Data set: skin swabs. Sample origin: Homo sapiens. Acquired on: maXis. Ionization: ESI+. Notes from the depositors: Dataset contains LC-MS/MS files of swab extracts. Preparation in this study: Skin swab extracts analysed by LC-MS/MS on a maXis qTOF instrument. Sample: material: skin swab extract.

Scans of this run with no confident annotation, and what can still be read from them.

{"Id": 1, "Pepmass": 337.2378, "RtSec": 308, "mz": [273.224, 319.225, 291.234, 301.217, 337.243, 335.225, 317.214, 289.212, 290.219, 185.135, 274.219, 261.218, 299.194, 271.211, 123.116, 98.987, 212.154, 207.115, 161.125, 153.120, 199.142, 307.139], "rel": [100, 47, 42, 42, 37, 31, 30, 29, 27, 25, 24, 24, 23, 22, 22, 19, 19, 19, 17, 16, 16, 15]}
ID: Ion C20H33O4+, likely [M+H]+ of C20H32O4; structure open. Much of the strong signal is not assigned to this ion.

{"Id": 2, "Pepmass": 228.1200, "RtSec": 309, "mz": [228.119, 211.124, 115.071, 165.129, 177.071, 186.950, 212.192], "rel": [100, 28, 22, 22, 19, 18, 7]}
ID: The ion is C9H19NNaO4+. Another ion of the same compound would help confirm this.

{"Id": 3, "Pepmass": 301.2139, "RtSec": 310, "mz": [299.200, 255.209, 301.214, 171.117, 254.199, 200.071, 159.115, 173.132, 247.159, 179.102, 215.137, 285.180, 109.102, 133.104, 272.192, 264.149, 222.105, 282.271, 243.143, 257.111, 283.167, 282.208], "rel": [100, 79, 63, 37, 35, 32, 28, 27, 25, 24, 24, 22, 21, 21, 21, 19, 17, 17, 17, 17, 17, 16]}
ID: The ion is C20H29O2+. This scan alone may not settle the call.

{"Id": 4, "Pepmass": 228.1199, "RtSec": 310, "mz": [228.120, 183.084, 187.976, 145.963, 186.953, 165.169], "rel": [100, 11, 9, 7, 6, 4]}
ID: Tentative composition C9H19NNaO4+. Another ion of the same compound would help confirm this.

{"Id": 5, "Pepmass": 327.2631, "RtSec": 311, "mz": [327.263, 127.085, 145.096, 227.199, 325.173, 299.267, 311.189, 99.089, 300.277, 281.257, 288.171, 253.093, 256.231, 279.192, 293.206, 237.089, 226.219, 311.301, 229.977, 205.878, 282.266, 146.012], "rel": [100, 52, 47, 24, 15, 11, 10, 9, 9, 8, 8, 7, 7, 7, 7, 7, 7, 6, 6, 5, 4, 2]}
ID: Tentative composition C18H35N2O3+. This scan alone may not settle the call. (p = 0.79).
Fragment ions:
- 327.263: C18H35N2O3+ precursor
- 299.267: C17H35N2O2+ (CO lost)
- 281.257: C17H33N2O+ (CH2O2 lost)
- 227.199: C14H27O2+
- 145.096: C6H13N2O2+
- 127.085: C6H11N2O+

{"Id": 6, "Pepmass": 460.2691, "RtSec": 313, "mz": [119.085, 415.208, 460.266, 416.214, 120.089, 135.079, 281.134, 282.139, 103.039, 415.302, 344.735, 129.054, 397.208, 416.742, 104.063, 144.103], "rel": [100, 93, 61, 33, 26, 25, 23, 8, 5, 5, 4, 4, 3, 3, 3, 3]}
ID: Tentative composition C26H38NO6+. (p = 0.59).
Fragment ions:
- 460.266: C26H38NO6+ precursor
- 415.208: C24H31O6+ (C2H7N lost)
- 135.079: C9H11O+
- 119.085: C9H11+
- 103.039: C4H7O3+

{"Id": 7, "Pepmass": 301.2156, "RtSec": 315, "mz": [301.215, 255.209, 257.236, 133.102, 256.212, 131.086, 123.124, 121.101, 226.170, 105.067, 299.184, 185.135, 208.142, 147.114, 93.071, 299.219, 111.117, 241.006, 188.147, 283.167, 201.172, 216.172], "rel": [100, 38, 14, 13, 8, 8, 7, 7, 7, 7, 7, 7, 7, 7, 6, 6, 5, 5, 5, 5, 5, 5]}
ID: The ion is C20H29O2+.

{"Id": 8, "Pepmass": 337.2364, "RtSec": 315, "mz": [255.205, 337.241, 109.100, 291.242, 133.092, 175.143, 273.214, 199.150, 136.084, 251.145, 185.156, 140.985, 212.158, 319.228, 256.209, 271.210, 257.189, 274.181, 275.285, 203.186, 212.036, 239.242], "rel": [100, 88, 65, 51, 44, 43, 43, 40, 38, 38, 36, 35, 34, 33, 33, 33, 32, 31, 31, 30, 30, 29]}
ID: Tentative composition C20H33O4+. Much of the strong signal is not assigned to this ion.

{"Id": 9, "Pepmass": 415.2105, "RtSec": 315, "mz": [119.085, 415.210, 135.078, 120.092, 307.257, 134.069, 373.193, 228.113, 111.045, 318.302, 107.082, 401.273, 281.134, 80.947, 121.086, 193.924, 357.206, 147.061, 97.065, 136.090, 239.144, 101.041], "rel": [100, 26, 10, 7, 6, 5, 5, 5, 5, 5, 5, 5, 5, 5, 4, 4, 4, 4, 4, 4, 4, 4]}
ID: Ion C24H31O6+, likely [M+H]+ of C24H30O6; structure open. (p = 0.82).
Fragment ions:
- 415.210: C24H31O6+ precursor
- 357.206: C22H29O4+ (C2H2O2 lost)
- 281.134: C22H17+
- 121.086: C5H13O3+
- 119.085: C9H11+
- 111.045: C6H7O2+

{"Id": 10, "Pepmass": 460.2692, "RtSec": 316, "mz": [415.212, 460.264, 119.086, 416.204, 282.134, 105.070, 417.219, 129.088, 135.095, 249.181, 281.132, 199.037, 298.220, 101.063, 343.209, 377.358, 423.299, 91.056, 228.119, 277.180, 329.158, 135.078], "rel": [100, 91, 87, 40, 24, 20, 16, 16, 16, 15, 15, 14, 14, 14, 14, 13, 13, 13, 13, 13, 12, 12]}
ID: Mass differences fit C2H7N to 415.212, C6H10O5 to 298.220. Formula: undetermined. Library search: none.

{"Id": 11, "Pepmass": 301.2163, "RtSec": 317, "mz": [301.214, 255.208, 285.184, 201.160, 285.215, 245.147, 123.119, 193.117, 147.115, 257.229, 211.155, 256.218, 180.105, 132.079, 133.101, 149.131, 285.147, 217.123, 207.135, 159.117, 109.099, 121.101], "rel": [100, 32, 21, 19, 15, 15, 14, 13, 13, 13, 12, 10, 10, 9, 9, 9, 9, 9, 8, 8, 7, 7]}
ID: The ion is C20H29O2+.

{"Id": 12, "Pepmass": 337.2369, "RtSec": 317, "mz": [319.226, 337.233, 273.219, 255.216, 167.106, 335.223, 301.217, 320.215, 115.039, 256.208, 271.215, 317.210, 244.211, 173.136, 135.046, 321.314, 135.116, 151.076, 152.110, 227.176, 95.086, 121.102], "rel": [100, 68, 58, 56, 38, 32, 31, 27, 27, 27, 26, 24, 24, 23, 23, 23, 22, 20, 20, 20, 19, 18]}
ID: The ion is C20H33O4+.

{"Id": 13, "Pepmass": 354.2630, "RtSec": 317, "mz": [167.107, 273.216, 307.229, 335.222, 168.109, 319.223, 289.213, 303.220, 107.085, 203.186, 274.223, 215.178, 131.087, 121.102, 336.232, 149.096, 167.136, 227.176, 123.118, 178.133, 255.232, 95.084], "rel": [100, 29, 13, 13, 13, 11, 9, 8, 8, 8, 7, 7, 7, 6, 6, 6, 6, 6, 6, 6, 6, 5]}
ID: Tentative composition C20H36NO4+. (p = 0.83).
Fragment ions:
- 319.223: C20H31O3+ (H2O + NH3 lost)
- 307.229: C19H31O3+ (CH5NO lost)
- 289.213: C19H29O2+ (CH7NO2 lost)
- 255.232: C16H31O2+ (C4H5NO2 lost)
- 167.107: C10H15O2+
- 149.096: C10H13O+
- 131.087: C10H11+
- 123.118: C9H15+
- 121.102: C9H13+
- 107.085: C8H11+
- 95.084: C7H11+

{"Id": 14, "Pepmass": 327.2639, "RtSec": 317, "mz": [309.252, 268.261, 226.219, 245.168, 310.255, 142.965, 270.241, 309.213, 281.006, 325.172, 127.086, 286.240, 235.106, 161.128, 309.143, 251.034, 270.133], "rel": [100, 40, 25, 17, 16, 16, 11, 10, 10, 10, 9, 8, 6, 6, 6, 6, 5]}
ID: Tentative composition C18H35N2O3+. (p = 0.81).
Fragment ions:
- 309.252: C18H33N2O2+ (H2O lost)
- 286.240: C16H32NO3+ (C2H3N lost)
- 270.241: C16H32NO2+ (C2H3NO lost)
- 268.261: C17H34NO+ (CHNO2 lost)
- 226.219: C14H28NO+
- 161.128: C7H17N2O2+
- 127.086: C6H11N2O+

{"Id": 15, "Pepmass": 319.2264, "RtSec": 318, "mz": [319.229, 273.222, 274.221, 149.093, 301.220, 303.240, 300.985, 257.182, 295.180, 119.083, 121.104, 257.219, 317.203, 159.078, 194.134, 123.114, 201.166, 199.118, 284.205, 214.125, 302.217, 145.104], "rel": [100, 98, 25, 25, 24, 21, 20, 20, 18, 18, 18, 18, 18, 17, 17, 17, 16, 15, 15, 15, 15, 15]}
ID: The ion is C20H31O3+. Much of the strong signal is not assigned to this ion.

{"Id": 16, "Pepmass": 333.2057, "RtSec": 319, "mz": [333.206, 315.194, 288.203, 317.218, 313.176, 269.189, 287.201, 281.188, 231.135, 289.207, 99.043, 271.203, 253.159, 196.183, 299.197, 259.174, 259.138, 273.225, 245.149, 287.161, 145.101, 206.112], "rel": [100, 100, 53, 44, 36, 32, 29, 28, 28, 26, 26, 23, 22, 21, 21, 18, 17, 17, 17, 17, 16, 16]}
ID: [M+H]+ of C20H28O4; best candidate, uncertain: Marrubiin, CC1CC2OC(=O)C3(C)CCCC(C)(C23)C1(O)CCc1ccoc1.

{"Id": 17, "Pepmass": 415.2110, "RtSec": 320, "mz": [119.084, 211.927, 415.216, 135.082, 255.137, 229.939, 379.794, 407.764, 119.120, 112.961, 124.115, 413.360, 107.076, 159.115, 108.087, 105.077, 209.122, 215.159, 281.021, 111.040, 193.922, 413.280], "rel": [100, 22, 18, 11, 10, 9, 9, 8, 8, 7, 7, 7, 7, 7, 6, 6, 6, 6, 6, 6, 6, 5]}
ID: Tentative composition C24H31O6+. (p = 0.81).
Fragment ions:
- 255.137: C17H19O2+
- 159.115: C12H15+
- 135.082: C9H11O+
- 119.084: C9H11+

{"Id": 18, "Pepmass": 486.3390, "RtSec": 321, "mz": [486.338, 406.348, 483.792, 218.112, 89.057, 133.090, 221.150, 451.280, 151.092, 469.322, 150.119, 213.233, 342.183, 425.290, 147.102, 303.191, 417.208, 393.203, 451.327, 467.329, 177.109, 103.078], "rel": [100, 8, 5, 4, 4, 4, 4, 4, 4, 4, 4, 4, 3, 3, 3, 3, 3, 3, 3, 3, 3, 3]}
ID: Tentative composition C24H49NNaO7+. Another ion of the same compound would help confirm this.

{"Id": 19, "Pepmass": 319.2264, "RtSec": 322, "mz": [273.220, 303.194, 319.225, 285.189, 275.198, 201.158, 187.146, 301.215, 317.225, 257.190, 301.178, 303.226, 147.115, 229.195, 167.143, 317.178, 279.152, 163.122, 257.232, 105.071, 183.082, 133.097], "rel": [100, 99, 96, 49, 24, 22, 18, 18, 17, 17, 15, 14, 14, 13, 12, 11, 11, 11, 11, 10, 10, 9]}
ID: Ion C20H31O3+, likely [M+H]+ of C20H30O3; structure open. (p = 0.71).
Possible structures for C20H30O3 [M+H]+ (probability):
- Isosteviol, CC12CCC3C(CCC4C(C)(C(=O)O)CCCC34C)(CC1=O)C2 (13%)
- Steviol, C=C1CC23CCC4C(C)(C(=O)O)CCCC4(C)C2CCC1(O)C3 (6%)
- not listed (81%)
Fragment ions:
- 319.225: C20H31O3+ precursor
- 303.194: C19H27O3+ (CH4 lost)
- 301.215: C20H29O2+ (H2O lost)
- 275.198: C18H27O2+ (C2H4O lost)
- 273.220: C19H29O+ (CH2O2 lost)
- 257.190: C18H25O+ (C2H6O2 lost)
- 229.195: C17H25+ (C3H6O3 lost)
- 187.146: C14H19+
- 167.143: C11H19O+
- 147.115: C11H15+
- 105.071: C8H9+

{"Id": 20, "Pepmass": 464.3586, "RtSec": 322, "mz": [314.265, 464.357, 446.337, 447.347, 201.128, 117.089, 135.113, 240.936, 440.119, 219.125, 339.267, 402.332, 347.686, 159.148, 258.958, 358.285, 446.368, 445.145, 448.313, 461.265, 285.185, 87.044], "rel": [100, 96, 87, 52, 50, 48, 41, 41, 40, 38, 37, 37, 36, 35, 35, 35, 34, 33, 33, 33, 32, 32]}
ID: The ion is C24H50NO7+. This scan alone may not settle the call. Much of the strong signal is not assigned to this ion.

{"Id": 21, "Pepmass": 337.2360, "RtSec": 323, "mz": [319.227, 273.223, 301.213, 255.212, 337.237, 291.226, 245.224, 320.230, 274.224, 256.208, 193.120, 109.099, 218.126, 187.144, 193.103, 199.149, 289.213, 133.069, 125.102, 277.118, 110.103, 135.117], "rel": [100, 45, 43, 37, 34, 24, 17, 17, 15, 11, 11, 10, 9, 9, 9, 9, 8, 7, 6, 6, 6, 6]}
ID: Ion C20H33O4+, likely [M+H]+ of C20H32O4; structure open. This scan alone may not settle the call. (p = 0.87).
Fragment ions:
- 337.237: C20H33O4+ precursor
- 319.227: C20H31O3+ (H2O lost)
- 301.213: C20H29O2+ (2 H2O lost)
- 289.213: C19H29O2+ (CH4O2 lost)
- 273.223: C19H29O+ (CH2O2 + H2O lost)
- 255.212: C19H27+ (CH6O4 lost)
- 245.224: C18H29+ (C2H4O4 lost)
- 193.120: C12H17O2+
- 135.117: C10H15+

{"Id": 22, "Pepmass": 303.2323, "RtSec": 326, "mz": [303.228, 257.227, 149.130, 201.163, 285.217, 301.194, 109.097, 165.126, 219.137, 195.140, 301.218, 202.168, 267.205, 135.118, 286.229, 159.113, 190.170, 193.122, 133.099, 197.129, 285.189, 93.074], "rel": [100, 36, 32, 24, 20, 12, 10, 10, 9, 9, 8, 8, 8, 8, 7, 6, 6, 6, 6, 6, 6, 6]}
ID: The ion is C20H31O2+.
